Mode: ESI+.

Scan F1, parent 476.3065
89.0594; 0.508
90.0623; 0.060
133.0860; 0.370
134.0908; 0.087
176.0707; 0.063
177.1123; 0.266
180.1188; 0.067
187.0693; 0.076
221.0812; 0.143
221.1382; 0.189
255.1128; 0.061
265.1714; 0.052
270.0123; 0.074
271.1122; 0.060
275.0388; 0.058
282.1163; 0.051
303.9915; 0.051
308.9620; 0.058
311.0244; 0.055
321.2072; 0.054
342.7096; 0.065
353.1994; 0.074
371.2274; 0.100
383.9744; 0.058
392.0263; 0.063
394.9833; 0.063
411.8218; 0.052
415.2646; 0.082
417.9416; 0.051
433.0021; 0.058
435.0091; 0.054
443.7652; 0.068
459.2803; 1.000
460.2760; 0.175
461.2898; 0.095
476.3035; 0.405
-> [M+NH4]+ of C20H42O11, probably decaethylene glycol, OCCOCCOCCOCCOCCOCCOCCOCCOCCOCCO. Estimated probability 0.82. Retention 183 s.
Chance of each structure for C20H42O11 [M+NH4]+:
decaethylene glycol, OCCOCCOCCOCCOCCOCCOCCOCCOCCOCCO 0.82
none of these 0.18
Assigned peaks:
89.0594 C4H9O2+
133.0860 C6H13O3+
176.0707 C10H10NO2+
177.1123 C8H17O4+
221.0812 C12H13O4+
221.1382 C10H21O5+
371.2274 C16H35O9+
459.2803 C20H43O11+ (NH3 lost)
476.3035 C20H46NO11+ (precursor)

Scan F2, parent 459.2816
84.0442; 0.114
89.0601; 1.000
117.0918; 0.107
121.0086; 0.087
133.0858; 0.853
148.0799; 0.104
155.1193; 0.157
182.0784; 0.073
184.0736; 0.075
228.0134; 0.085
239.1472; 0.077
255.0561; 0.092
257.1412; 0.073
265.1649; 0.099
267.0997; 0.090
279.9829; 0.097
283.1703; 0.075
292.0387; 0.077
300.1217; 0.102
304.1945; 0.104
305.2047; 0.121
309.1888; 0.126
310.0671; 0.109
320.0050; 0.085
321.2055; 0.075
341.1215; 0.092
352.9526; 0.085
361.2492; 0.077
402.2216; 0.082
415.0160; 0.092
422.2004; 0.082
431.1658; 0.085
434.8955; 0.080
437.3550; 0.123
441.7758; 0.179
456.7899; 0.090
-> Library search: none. No formula scored well. Low-mass fragments fit 133.0858 C6H13O3+, 84.0442 C4H6NO+. Retention 183 s.

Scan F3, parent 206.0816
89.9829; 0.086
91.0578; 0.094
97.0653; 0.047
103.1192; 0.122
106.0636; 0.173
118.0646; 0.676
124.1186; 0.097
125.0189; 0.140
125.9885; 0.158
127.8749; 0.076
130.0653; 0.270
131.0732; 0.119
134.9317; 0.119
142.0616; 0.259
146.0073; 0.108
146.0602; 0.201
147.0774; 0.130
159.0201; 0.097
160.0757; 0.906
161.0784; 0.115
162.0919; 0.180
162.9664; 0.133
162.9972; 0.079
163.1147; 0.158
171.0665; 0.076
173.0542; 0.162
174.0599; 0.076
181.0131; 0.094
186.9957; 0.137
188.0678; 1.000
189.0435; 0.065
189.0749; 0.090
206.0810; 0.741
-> The ion is C11H12NO3+. This scan alone may not settle the call. Retention 184 s.

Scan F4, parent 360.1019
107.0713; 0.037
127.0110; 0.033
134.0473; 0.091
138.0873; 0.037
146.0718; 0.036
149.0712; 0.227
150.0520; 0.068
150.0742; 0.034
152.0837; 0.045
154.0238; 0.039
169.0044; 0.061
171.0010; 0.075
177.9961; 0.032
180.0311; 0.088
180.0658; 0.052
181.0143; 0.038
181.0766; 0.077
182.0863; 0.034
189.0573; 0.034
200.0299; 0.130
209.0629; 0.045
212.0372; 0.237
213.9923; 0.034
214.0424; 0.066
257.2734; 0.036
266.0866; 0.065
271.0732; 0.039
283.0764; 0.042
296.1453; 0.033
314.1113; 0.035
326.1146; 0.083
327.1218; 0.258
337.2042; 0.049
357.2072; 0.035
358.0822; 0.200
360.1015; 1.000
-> The ion is C17H18N3O4S+. This scan alone may not settle the call. Retention 184 s.

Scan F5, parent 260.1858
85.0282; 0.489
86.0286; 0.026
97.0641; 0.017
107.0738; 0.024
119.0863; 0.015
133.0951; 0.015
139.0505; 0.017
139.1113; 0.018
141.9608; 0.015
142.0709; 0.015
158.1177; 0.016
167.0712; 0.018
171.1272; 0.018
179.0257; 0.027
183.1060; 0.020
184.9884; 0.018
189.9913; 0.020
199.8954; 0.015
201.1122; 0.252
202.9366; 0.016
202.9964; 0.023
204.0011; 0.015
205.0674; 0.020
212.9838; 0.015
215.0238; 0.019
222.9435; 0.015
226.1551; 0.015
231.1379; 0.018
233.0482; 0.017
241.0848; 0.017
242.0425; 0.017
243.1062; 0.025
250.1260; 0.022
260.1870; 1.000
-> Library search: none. Formula candidates: C13H26NO4+ (35% of fragment height). Mass differences fit C3H9N to 201.1122. Low-mass fragments fit 85.0282 C4H5O2+. Retention 185 s.

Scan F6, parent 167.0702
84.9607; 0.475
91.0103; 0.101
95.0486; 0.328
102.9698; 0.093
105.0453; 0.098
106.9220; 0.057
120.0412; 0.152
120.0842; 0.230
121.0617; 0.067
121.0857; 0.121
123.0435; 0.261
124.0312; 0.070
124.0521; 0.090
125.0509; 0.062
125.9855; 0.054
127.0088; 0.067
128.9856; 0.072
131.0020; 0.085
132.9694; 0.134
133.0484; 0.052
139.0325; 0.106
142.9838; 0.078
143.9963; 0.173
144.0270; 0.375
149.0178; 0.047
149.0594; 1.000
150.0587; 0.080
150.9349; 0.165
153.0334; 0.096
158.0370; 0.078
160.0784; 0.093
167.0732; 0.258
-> C9H11O3+; most likely C9H10O3 as [M+H]+. No structure assigned. Much of the strong signal is not assigned to this ion. Retention 186 s.

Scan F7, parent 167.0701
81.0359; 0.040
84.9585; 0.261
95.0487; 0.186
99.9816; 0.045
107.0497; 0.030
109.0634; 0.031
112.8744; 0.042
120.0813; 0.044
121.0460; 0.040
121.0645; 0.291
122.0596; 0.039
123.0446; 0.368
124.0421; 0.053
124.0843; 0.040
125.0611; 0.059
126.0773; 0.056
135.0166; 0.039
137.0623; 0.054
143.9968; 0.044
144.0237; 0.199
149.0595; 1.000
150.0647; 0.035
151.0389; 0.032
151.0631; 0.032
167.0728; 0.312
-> The ion is C9H11O3+. This scan alone may not settle the call. Estimated probability 0.98. Retention 188 s.
Chance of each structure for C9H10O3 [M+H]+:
Paeonol, COc1ccc(C(C)=O)c(O)c1 0.06
3,4-Dihydroxyphenylacetone, CC(=O)Cc1ccc(O)c(O)c1 0.04
3-(2-hydroxyprop-2-enyl)benzene-1,2-diol, C=C(O)Cc1cccc(O)c1O 0.03
none of these 0.87
Assigned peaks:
95.0487 C6H7O+ (C3H4O2 lost)
121.0645 C8H9O+ (CH2O2 lost)
123.0446 C7H7O2+ (C2H4O lost)
149.0595 C9H9O2+ (H2O lost)

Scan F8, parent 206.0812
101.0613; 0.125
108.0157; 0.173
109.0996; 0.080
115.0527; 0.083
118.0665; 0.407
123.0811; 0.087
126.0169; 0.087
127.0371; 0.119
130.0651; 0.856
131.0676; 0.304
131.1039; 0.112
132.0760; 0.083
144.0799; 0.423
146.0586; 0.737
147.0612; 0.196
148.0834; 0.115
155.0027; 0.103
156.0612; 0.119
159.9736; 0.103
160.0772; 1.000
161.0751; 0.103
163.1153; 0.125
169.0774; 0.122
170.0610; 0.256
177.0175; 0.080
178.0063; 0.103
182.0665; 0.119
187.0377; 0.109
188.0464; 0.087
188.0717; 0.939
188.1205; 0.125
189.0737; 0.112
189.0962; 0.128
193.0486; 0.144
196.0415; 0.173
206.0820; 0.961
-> The ion is C11H12NO3+. This scan alone may not settle the call. Retention 188 s.

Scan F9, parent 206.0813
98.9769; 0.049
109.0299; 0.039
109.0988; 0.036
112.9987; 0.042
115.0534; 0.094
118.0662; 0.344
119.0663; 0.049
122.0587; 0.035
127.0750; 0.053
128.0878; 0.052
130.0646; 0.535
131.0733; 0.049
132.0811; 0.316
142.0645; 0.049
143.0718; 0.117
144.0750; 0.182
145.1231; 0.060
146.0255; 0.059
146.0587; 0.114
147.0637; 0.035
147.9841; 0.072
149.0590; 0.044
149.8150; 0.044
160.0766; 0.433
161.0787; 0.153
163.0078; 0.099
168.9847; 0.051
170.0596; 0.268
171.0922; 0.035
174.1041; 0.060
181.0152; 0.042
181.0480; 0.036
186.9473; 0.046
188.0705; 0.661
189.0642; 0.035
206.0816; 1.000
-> [M+H]+ of C11H11NO3, probably Indolelactic acid, O=C(O)C(O)Cc1c[nH]c2ccccc12. Class: Indoles and derivatives. This scan alone may not settle the call. Estimated probability 0.83. Retention 189 s.
Chance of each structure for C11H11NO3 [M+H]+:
Indolelactic acid, O=C(O)C(O)Cc1c[nH]c2ccccc12 0.83
none of these 0.17
Assigned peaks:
115.0534 C9H7+ (C2H5NO3 lost)
130.0646 C9H8N+ indolylmethyl (quinolinium)
132.0811 C9H10N+ (C2H2O3 lost)
142.0645 C10H8N+ (CH2O2 + H2O lost)
143.0718 C10H9N+•
146.0587 C9H8NO+ (C2H4O2 lost)
149.0590 C9H9O2+ (C2H3NO lost)
170.0596 C11H8NO+ (2 H2O lost)
188.0705 C11H10NO2+ (H2O lost)
206.0816 C11H12NO3+ (precursor)

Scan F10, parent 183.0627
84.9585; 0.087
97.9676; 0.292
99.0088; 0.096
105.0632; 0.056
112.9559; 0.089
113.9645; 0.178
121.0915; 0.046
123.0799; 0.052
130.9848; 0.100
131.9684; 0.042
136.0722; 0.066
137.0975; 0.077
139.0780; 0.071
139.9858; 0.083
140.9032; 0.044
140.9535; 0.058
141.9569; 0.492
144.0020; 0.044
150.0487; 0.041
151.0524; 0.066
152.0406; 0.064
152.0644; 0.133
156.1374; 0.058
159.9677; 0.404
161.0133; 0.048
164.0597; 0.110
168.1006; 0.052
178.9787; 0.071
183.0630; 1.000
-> Likely inorganic or metal-containing ion. This scan alone may not settle the call. Estimated probability 0.78. Retention 190 s.

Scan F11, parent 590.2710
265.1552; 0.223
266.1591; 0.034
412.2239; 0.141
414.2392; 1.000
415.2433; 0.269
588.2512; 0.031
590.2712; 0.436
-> [M+H]+ of C29H39N3O10; a weak lead is Cc1cccc(C)c1NC(=O)CN1CCN(CC(O)COc2ccccc2OC2OC(C(=O)O)C(O)C(O)C2O)CC1 or something close to it. Estimated probability 0.61. Retention 191 s.
Chance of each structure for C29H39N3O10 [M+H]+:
Cc1cccc(C)c1NC(=O)CN1CCN(CC(O)COc2ccccc2OC2OC(C(=O)O)C(O)C(O)C2O)CC1 0.61
Cc1cccc(C)c1NC(=O)CN1CCN(CC(COc2ccccc2O)OC2OC(C(=O)O)C(O)C(O)C2O)CC1 (in silico) 0.03
none of these 0.36
Assigned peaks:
412.2239 C25H32O5+•
414.2392 C25H34O5+•
590.2712 C29H40N3O10+ (precursor)

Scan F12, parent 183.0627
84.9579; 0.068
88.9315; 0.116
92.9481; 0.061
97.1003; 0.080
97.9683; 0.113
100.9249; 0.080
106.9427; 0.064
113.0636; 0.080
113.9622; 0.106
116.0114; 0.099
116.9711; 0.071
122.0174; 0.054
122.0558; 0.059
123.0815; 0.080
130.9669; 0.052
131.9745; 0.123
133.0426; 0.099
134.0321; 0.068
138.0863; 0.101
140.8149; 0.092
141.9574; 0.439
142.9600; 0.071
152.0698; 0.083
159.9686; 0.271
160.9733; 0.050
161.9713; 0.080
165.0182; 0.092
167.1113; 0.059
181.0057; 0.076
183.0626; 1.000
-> Likely inorganic or metal-containing ion. This scan alone may not settle the call. Estimated probability 0.78. Retention 191 s.

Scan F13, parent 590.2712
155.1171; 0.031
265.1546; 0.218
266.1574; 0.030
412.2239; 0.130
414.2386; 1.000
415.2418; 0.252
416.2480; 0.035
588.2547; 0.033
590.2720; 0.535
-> [M+H]+ of C29H39N3O10; a weak lead is Cc1cccc(C)c1NC(=O)CN1CCN(CC(O)COc2ccccc2OC2OC(C(=O)O)C(O)C(O)C2O)CC1 or something close to it. Estimated probability 0.61. Retention 192 s.
Chance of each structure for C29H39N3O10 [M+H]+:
Cc1cccc(C)c1NC(=O)CN1CCN(CC(O)COc2ccccc2OC2OC(C(=O)O)C(O)C(O)C2O)CC1 0.61
Cc1cccc(C)c1NC(=O)CN1CCN(CC(COc2ccccc2O)OC2OC(C(=O)O)C(O)C(O)C2O)CC1 (in silico) 0.03
none of these 0.36
Assigned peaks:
265.1546 C14H21N2O3+
412.2239 C25H32O5+•
414.2386 C23H32N3O4+
590.2720 C29H40N3O10+ (precursor)

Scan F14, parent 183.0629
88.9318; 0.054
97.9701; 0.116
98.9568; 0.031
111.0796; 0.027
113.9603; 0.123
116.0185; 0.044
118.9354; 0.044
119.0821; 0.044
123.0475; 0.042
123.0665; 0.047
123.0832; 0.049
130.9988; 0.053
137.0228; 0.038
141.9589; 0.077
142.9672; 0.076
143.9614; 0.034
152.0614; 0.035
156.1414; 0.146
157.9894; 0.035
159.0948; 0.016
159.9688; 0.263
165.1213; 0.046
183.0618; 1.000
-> Likely inorganic or metal-containing ion. This scan alone may not settle the call. Estimated probability 0.78. Retention 192 s.

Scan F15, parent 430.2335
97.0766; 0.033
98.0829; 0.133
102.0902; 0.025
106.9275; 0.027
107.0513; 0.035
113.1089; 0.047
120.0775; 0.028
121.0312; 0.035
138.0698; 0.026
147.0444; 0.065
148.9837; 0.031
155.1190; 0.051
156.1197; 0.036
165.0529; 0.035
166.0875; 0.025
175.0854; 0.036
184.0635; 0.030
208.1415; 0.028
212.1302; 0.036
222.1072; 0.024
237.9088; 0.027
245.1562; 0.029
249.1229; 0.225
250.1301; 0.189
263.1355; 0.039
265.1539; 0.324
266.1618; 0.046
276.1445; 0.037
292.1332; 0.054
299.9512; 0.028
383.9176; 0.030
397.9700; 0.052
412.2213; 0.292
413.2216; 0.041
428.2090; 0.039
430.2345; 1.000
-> Ion formula probably C23H32N3O5+. Estimated probability 0.79. Retention 192 s.
Assigned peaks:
97.0766 C5H9N2+
102.0902 C5H12NO+
147.0444 C9H7O2+
165.0529 C7H7N3O2+•
175.0854 C10H11N2O+
212.1302 C14H16N2+•
222.1072 C7H16N3O5+
249.1229 C13H17N2O3+
250.1301 C13H18N2O3+•
265.1539 C14H21N2O3+
266.1618 C14H22N2O3+•
412.2213 C23H30N3O4+ (H2O lost)
430.2345 C23H32N3O5+ (precursor)

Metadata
Source: Homo sapiens
Acquired on: maXis 4G
Preparation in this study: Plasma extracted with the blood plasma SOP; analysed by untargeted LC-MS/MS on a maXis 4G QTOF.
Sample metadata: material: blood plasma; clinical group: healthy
Study: Nobel twin study blood plasma
Repository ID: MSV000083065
